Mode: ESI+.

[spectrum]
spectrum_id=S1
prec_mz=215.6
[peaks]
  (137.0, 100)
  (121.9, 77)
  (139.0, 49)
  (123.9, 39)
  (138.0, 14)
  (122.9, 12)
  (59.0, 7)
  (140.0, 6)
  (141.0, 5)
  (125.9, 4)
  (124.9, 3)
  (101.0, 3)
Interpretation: Likely inorganic or metal-containing ion. Estimated probability 0.80. tR 2.3 min.

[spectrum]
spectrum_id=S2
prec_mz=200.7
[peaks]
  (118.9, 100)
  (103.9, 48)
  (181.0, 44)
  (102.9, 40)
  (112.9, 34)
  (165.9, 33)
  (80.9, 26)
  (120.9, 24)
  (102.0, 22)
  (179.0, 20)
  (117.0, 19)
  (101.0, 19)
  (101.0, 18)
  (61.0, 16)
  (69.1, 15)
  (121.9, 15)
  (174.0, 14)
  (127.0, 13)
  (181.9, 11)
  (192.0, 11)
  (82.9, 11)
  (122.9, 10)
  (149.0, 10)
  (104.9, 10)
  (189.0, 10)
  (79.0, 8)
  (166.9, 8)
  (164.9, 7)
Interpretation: Likely inorganic or metal-containing ion. Estimated probability 0.80. tR 2.5 min.

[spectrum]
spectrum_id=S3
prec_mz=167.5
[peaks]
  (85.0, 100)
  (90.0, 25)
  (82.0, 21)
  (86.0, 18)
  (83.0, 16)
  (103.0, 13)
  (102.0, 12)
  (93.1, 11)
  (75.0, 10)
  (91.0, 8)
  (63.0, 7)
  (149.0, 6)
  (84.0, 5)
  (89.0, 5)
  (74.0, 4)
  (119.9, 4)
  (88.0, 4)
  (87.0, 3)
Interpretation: Likely inorganic or metal-containing ion. Estimated probability 0.80. tR 2.6 min.

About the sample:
Species: Brachypodium distachyon
Acquired on: TripleTOF 6600
Preparation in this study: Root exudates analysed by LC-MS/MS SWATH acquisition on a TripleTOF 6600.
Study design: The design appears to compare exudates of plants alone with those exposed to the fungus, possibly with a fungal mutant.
Material: root exudate
Method: LC-MS/MS SWATH, TripleTOF 6600
Dataset: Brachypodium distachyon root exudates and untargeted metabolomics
Keywords: Untargeted metabolomics
Repository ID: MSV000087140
